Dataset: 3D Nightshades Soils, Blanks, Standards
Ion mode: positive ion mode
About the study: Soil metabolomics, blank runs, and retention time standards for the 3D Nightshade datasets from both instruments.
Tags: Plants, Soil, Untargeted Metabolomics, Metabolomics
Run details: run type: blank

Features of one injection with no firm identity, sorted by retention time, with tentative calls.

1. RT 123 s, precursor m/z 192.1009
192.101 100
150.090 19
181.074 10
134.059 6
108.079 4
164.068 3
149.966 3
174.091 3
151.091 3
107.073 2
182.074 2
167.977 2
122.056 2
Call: The ion is C11H14NO2+. This scan alone may not settle the call.
Peak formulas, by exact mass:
192.101 = precursor
174.091 = C11H12NO+ (loss of H2O)
150.090 = C9H12NO+ (loss of C2H2O)
134.059 = C8H8NO+ (loss of C3H6O)
108.079 = C7H10N+ (loss of C4H4O2)

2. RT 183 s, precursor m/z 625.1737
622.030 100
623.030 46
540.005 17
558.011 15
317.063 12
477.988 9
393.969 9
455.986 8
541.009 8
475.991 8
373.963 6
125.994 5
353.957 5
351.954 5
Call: The ion is C28H33O16+. Much of the strong signal is not assigned to this ion.

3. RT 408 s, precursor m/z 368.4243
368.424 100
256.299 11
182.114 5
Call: Tentatively methyltrioctylammonium, CCCCCCCC[N+](C)(CCCCCCCC)CCCCCCCC (C25H54N, [M]+). This scan alone may not settle the call.
Ranked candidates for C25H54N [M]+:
methyltrioctylammonium, CCCCCCCC[N+](C)(CCCCCCCC)CCCCCCCC (0.69)
other (0.31)
Peak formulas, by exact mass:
368.424 = precursor
256.299 = C17H38N+ (loss of C8H16)

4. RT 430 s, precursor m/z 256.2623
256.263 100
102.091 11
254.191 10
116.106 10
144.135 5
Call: C16H34NO+; most likely C16H33NO as [M+H]+. No structure assigned.
Ranked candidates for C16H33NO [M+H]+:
N-(9-methyldecyl)pentanamide, CCCCC(=O)NCCCCCCCCC(C)C (0.33)
N-undecylpentanamide, CCCCCCCCCCCNC(=O)CCCC (0.08)
N,N-dimethyltetradecanamide, CCCCCCCCCCCCCC(=O)N(C)C (0.05)
other (0.54)
Peak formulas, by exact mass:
256.263 = precursor
116.106 = C6H14NO+ (loss of C10H20)
102.091 = C5H12NO+ (loss of C11H22)

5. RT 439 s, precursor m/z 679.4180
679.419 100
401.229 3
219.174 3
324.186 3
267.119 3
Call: Tentatively CC(C)(C)c1cc(CCC(=O)OCC(CO)(CO)COC(=O)CCc2cc(C(C)(C)C)c(O)c(C(C)(C)C)c2)cc(C(C)(C)C)c1O (C39H60O8, [M+Na]+).
Ranked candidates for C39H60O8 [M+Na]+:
CC(C)(C)c1cc(CCC(=O)OCC(CO)(CO)COC(=O)CCc2cc(C(C)(C)C)c(O)c(C(C)(C)C)c2)cc(C(C)(C)C)c1O (0.66)
other (0.34)

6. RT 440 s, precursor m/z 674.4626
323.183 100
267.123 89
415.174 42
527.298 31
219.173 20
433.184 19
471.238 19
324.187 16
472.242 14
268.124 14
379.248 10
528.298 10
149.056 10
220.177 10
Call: [M+NH4]+ of C39H60O8, probably CC(C)(C)c1cc(CCC(=O)OCC(CO)(CO)COC(=O)CCc2cc(C(C)(C)C)c(O)c(C(C)(C)C)c2)cc(C(C)(C)C)c1O.
Ranked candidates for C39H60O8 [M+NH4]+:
CC(C)(C)c1cc(CCC(=O)OCC(CO)(CO)COC(=O)CCc2cc(C(C)(C)C)c(O)c(C(C)(C)C)c2)cc(C(C)(C)C)c1O (0.75)
other (0.25)
Peak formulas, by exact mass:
433.184 = C23H29O8+
379.248 = C22H35O5+
323.183 = C18H27O5+
267.123 = C14H19O5+
219.173 = C15H23O+ (*Cc1cc(C(C)(C)C)c(O)c(C(C)(C)C)c1)
